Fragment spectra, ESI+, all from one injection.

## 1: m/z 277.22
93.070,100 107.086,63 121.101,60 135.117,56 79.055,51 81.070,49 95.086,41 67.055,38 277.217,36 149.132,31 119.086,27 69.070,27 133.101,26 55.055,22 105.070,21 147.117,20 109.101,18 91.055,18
Fragments with one fitting formula: 69.070 C5H9+, 67.055 C5H7+, 55.055 C4H7+. Formula: undetermined. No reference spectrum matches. Retention 7.6 min.

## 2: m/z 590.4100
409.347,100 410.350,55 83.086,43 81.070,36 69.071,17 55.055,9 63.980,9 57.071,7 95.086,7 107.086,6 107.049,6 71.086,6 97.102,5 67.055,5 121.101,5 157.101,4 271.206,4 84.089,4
Tentative composition C35H57O7+. The selected precursor is its M+1 isotope peak. Confidence 0.64. Retention 7.6 min.

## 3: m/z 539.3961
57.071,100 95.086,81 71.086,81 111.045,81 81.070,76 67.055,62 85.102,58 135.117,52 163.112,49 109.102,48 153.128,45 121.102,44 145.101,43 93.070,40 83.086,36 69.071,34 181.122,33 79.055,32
Fragments with one fitting formula: 111.045 C6H7O2+, 109.102 C8H13+, 95.086 C7H11+, 85.102 C6H13+, 81.070 C6H9+, 71.086 C5H11+, 67.055 C5H7+, 57.071 C4H9+. Formula: undetermined. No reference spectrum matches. Retention 7.7 min.

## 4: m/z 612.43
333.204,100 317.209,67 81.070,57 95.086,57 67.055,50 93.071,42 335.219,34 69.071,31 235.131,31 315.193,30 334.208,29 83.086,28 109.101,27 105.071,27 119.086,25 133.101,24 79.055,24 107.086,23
Fragments with one fitting formula: 109.101 C8H13+, 105.071 C8H9+, 95.086 C7H11+, 93.071 C7H9+, 83.086 C6H11+, 81.070 C6H9+, 69.071 C5H9+, 67.055 C5H7+. Formula: undetermined. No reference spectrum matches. Retention 7.8 min.

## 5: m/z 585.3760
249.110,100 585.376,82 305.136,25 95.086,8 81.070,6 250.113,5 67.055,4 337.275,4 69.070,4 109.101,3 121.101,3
Fragments with one fitting formula: 95.086 C7H11+, 81.070 C6H9+. Formula: undetermined. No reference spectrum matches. Retention 7.8 min.

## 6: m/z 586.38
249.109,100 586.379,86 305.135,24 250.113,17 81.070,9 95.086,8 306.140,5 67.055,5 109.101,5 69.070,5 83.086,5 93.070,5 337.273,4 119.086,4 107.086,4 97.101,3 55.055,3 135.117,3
Tentative composition C33H54NaO7+. The selected precursor is its M+1 isotope peak. Confidence 0.58. Retention 7.8 min.

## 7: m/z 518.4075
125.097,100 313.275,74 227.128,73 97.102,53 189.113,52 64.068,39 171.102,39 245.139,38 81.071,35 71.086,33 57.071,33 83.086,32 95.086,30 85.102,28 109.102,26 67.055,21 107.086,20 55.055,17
Fragments with one fitting formula: 171.102 C9H15O3+, 125.097 C8H13O+, 97.102 C7H13+, 95.086 C7H11+, 85.102 C6H13+, 83.086 C6H11+, 81.071 C6H9+, 71.086 C5H11+. Formula: undetermined. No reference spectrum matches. Retention 7.8 min.

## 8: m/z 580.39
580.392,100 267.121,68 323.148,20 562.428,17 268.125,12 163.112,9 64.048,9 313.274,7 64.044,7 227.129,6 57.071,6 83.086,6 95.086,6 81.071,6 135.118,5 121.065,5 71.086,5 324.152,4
Tentative composition C31H56NaO8+. Retention 7.8 min.

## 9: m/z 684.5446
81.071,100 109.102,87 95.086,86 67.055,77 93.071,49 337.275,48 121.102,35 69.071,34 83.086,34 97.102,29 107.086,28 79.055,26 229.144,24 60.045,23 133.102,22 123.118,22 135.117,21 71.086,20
Fragments with one fitting formula: 109.102 C8H13+, 97.102 C7H13+, 95.086 C7H11+, 93.071 C7H9+, 83.086 C6H11+, 81.071 C6H9+, 69.071 C5H9+, 67.055 C5H7+. Formula: undetermined. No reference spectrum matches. Retention 7.9 min.

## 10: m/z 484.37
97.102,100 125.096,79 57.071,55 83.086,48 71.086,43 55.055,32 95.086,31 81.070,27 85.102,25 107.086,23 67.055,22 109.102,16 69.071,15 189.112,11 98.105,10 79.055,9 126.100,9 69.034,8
Fragments with one fitting formula: 125.096 C8H13O+, 97.102 C7H13+, 95.086 C7H11+, 83.086 C6H11+, 81.070 C6H9+, 71.086 C5H11+, 57.071 C4H9+, 55.055 C4H7+. Formula: undetermined. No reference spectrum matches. Retention 7.9 min.

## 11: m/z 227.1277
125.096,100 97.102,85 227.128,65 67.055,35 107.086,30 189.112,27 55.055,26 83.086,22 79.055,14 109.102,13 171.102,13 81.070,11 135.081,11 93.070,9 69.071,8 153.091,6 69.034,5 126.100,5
Fragments with one fitting formula: 109.102 C8H13+, 107.086 C8H11+, 97.102 C7H13+, 83.086 C6H11+, 81.070 C6H9+, 79.055 C6H7+, 67.055 C5H7+, 55.055 C4H7+. Formula: undetermined. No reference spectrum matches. Retention 7.9 min.

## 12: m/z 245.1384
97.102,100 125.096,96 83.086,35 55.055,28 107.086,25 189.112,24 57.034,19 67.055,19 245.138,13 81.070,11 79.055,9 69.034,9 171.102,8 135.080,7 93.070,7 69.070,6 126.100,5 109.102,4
Fragments with one fitting formula: 107.086 C8H11+, 97.102 C7H13+, 83.086 C6H11+, 81.070 C6H9+, 79.055 C6H7+, 67.055 C5H7+, 57.034 C3H5O+, 55.055 C4H7+. Formula: undetermined. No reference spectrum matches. Retention 7.9 min.

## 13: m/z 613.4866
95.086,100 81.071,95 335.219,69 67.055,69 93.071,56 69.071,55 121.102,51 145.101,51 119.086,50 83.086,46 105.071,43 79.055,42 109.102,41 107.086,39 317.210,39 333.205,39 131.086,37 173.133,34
Fragments with one fitting formula: 145.101 C11H13+, 119.086 C9H11+, 95.086 C7H11+, 93.071 C7H9+, 83.086 C6H11+, 81.071 C6H9+, 69.071 C5H9+, 67.055 C5H7+. Formula: undetermined. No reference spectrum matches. Retention 7.9 min.

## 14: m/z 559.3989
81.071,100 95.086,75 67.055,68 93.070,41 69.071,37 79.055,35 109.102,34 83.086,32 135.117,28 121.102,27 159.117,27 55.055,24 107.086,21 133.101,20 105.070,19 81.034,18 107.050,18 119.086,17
Fragments with one fitting formula: 109.102 C8H13+, 95.086 C7H11+, 93.070 C7H9+, 83.086 C6H11+, 81.071 C6H9+, 79.055 C6H7+, 69.071 C5H9+, 67.055 C5H7+. Formula: undetermined. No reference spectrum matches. Retention 8.0 min.

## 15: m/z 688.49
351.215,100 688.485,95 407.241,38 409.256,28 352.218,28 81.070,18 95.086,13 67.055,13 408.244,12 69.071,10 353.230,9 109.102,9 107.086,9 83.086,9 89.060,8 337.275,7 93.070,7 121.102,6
Fragments with one fitting formula: 109.102 C8H13+, 107.086 C8H11+, 95.086 C7H11+, 89.060 C4H9O2+, 83.086 C6H11+, 81.070 C6H9+, 69.071 C5H9+, 67.055 C5H7+. Formula: undetermined. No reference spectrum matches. Retention 8.0 min.

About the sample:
Species: Euphorbiaceae
Acquired on: Q-Exactive Plus
Study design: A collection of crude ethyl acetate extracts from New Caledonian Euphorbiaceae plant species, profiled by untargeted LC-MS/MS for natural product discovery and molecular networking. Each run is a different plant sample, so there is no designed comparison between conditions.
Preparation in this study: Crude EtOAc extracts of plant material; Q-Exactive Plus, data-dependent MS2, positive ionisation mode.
Method: Q-Exactive Plus, ddMS2, positive mode
Setting: New Caledonia
Extract: ethyl acetate
Material: plant crude extract
Title: New Caledonian Euphorbiaceae part1
Repository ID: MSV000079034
